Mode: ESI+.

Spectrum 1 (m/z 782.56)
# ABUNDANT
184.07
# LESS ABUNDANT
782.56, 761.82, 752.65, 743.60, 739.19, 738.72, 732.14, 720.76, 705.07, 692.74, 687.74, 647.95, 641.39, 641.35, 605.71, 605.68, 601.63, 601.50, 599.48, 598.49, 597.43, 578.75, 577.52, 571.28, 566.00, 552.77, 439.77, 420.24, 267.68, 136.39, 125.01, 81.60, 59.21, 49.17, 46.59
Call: Tentative composition C42H82NNaO8P+. Another ion of the same compound would help confirm this. It comes off at 2894 s.

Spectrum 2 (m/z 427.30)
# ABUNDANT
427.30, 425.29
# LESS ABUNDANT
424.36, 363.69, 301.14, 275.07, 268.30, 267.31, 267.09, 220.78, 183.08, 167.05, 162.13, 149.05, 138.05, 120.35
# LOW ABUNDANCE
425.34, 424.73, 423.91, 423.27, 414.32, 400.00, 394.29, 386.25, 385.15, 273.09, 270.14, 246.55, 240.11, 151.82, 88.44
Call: Tentative composition C20H39N6O4+. The call may need more than this one scan. It comes off at 2443 s.

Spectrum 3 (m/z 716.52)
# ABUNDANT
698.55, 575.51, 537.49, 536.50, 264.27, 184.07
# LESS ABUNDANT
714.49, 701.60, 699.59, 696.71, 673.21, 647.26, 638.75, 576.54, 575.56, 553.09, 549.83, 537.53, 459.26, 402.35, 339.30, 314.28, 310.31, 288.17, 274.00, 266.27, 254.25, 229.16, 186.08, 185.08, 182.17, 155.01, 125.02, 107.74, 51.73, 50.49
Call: Tentative composition C39H75NO8P+. The call may need more than this one scan. It comes off at 2123 s.

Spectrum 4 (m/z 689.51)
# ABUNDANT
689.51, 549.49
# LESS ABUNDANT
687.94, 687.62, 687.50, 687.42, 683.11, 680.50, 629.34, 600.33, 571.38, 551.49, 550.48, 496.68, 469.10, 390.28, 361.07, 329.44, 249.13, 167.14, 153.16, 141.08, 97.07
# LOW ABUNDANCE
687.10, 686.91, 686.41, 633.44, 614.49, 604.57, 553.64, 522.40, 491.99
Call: Tentative composition C38H74O8P+. Another ion of the same compound would help confirm this. It comes off at 2787 s.

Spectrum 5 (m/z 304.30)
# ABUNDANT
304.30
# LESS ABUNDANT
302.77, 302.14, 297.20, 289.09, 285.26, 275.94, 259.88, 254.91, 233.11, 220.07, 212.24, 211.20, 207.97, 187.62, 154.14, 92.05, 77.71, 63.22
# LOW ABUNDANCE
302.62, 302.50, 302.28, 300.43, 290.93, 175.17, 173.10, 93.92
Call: Tentative composition C21H38N+. This scan alone may not settle the call. It comes off at 2285 s.

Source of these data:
Source: Mus musculus
Mass spectrometer: maXis
Study design: Mass spectrometry of mouse samples from a maternal immune stimulation model of autism. Samples cover feces, intestine, cecum, brain and serum, plus plant feed and control runs.
This injection: material: intestine
Dataset: Autism MIA mouse model 20140808
Repository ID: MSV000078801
